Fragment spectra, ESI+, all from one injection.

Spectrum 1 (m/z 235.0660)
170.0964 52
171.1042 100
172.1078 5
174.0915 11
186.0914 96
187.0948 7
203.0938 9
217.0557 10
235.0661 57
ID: Reads as calcium adduct ion (CaC6H17N3O2S+). RT 2.8 min.

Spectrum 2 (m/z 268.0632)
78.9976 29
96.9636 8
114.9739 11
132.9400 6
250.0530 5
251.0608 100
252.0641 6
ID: Ion C12H14NO4S+, likely [M+H]+ of C12H13NO4S; structure open. Likely class: Naphthalenes. RT 3.3 min.
Annotated peaks: 250.0530 = C12H12NO3S+ loss of H2O
Candidates for C12H13NO4S [M+H]+, with the chance of each: 16% 6-(dimethylamino)-4-hydroxynaphthalene-2-sulfonic acid, CN(C)c1ccc2cc(S(=O)(=O)O)cc(O)c2c1; 16% 5-(dimethylamino)-1-hydroxynaphthalene-2-sulfonic acid, CN(C)c1cccc2c(O)c(S(=O)(=O)O)ccc12; 68% other

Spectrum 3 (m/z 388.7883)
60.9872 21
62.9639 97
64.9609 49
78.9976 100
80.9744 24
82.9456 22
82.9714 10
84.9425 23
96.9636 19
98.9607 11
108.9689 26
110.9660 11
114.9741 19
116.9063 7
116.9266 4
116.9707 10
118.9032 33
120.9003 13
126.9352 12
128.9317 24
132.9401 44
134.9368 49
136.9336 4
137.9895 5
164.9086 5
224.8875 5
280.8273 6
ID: Likely inorganic or metal-containing ion. RT 3.3 min.

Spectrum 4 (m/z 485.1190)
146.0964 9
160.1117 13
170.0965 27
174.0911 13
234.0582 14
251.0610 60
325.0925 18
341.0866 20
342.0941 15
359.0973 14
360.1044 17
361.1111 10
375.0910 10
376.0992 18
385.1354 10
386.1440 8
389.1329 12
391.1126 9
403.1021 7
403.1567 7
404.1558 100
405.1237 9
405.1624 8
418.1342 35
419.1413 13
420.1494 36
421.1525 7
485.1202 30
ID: Tentative formulas, best first: C24H25N2O5S2+, score 0.09. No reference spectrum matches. RT 4.1 min.

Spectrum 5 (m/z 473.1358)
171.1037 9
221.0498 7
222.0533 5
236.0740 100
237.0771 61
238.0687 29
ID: Tentative formulas, best first: C23H25N2O7S+, score 0.10. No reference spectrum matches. RT 4.4 min.

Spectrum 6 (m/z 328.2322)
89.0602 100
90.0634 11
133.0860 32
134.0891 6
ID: Best ion formula, uncertain: C14H34NO7+. RT 4.8 min.
Annotated peaks: 133.0860 = C6H13O3+; 89.0602 = C4H9O2+

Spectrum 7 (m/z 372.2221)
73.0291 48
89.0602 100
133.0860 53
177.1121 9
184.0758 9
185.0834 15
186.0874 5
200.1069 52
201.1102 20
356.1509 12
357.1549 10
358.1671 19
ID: Best ion formula, uncertain: C15H34NO9+. RT 6.1 min.
Annotated peaks: 200.1069 = C13H14NO+; 184.0758 = C12H10NO+; 177.1121 = C8H17O4+; 133.0860 = C6H13O3+; 89.0602 = C4H9O2+; 73.0291 = C3H5O2+

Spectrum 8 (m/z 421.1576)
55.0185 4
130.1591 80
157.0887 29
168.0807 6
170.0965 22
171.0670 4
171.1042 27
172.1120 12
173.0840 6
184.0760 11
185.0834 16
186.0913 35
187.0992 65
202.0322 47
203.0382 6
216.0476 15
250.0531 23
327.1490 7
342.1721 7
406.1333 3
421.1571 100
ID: Ion C24H25N2O3S+, likely [M+H]+ of C24H24N2O3S; structure open. Likely class: Naphthalenes. RT 6.2 min.
Annotated peaks: 421.1571 = C24H25N2O3S+ precursor; 327.1490 = C22H19N2O+ loss of C2H6O2S; 216.0476 = C12H10NOS+; 202.0322 = C11H8NOS+; 186.0913 = C12H12NO+; 184.0760 = C12H10NO+; 172.1120 = C12H14N+; 170.0965 = C12H12N+; 168.0807 = C12H10N+; 55.0185 = C3H3O+

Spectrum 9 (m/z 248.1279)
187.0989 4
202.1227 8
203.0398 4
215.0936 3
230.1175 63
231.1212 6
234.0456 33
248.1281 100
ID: Best ion formula, uncertain: C14H18NO3+. RT 6.3 min.
Annotated peaks: 248.1281 = C14H18NO3+ precursor; 230.1175 = C14H16NO2+ loss of H2O; 202.1227 = C13H16NO+ loss of CH2O2

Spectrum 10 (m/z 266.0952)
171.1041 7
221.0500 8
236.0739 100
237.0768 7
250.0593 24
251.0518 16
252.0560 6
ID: Best ion formula, uncertain: C12H16N3O2S+. RT 6.3 min.

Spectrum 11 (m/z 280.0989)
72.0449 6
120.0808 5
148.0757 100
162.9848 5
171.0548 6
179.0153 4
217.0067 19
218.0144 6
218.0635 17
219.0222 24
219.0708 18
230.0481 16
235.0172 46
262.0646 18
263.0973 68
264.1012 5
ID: Ion C14H18NO3S+, likely [M+H]+ of C14H17NO3S; structure open. A better scan would help confirm this. RT 6.7 min.
Annotated peaks: 218.0635 = C12H12NOS+ loss of C2H6O2; 179.0153 = C9H7O2S+; 148.0757 = C9H10NO+; 120.0808 = C8H10N+; 72.0449 = C3H6NO+

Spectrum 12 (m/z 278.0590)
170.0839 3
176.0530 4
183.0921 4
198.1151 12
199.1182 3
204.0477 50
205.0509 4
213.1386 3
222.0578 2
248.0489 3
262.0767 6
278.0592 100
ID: Tentative formulas, best first: C12H12N3O3S+, score 0.57. If right, neutral C12H11N3O3S, [M+H]+. If C12H12N3O3S+: fragment formulas: 248.0489 C11H10N3O2S+, 222.0578 C11H12NO2S+, 204.0477 C11H10NOS+, 183.0921 C12H11N2+, 176.0530 C10H10NS+. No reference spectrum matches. RT 7.1 min.

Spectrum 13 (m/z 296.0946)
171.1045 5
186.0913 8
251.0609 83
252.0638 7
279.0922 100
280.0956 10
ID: Tentative formulas, best first: C14H18NO4S+, score 0.41. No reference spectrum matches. RT 7.5 min.

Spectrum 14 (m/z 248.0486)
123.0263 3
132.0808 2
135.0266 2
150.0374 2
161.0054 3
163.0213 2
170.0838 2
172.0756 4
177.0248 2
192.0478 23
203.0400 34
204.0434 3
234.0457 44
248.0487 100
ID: Tentative formulas, best first: C11H10N3O2S+, score 0.83. If right, neutral C11H9N3O2S, [M+H]+. If C11H10N3O2S+: main product ions: 192.0478 C10H10NOS+, 172.0756 C11H10NO+, 163.0213 C9H7OS+, 161.0054 C9H5OS+, 150.0374 C8H8NS+, 135.0266 C8H7S+, 132.0808 C9H10N+, 123.0263 C7H7S+. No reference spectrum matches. RT 7.5 min.

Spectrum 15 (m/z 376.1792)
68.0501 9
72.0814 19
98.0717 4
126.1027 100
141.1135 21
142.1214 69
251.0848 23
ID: Ion C18H26N5O2S+, likely [M+H]+ of C18H25N5O2S; structure open. RT 7.9 min.
Annotated peaks: 251.0848 = C12H15N2O2S+; 141.1135 = C6H13N4+; 126.1027 = C6H12N3+; 98.0717 = C4H8N3+; 72.0814 = C4H10N+; 68.0501 = C4H6N+

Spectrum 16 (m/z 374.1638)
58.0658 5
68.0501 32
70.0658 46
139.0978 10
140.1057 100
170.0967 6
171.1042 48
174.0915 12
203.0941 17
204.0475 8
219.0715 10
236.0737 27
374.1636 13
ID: Best ion formula, uncertain: C18H24N5O2S+. RT 8.1 min.
Annotated peaks: 374.1636 = C18H24N5O2S+ precursor; 219.0715 = C10H11N4S+; 204.0475 = C11H10NOS+; 203.0941 = C10H11N4O+; 170.0967 = C12H12N+; 139.0978 = C6H11N4+; 70.0658 = C4H8N+; 68.0501 = C4H6N+; 58.0658 = C3H8N+

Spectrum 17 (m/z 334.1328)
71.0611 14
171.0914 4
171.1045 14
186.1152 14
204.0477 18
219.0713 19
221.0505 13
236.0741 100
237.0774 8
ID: Fragments with one fitting formula: 71.0611 C3H7N2+. Tentative formulas, best first: C15H20N5O2S+, score 0.22. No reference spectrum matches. RT 8.2 min.

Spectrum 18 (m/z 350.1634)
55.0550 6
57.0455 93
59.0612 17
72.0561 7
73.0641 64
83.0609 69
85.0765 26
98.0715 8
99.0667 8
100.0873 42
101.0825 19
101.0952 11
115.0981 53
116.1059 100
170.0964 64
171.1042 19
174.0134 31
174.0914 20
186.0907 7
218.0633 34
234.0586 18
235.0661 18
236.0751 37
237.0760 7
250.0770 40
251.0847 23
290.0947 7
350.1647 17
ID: Best ion formula, uncertain: C16H24N5O2S+. RT 8.7 min.
Annotated peaks: 350.1647 = C16H24N5O2S+ precursor; 290.0947 = C14H16N3O2S+ loss of C2H8N2; 251.0847 = C12H15N2O2S+ loss of C4H9N3; 250.0770 = C10H12N5OS+; 235.0661 = C10H11N4OS+; 234.0586 = C12H12NO2S+; 218.0633 = C12H12NOS+; 170.0964 = C12H12N+; 115.0981 = C4H11N4+; 100.0873 = C4H10N3+; 98.0715 = C4H8N3+; 85.0765 = C4H9N2+; 83.0609 = C4H7N2+; 73.0641 = C4H9O+; 59.0612 = C2H7N2+; 57.0455 = C2H5N2+; 55.0550 = C4H7+

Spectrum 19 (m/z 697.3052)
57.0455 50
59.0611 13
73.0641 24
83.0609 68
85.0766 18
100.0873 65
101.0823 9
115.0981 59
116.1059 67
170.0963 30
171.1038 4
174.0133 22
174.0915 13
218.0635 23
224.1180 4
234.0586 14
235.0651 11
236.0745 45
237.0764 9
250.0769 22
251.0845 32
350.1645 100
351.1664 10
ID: Fragments with one fitting formula: 85.0766 C4H9N2+, 59.0611 C2H7N2+, 57.0455 C2H5N2+. No confident formula. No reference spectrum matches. RT 8.9 min.

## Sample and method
Source given for the study: environmental samples
Method: carbonyl derivatization
Study: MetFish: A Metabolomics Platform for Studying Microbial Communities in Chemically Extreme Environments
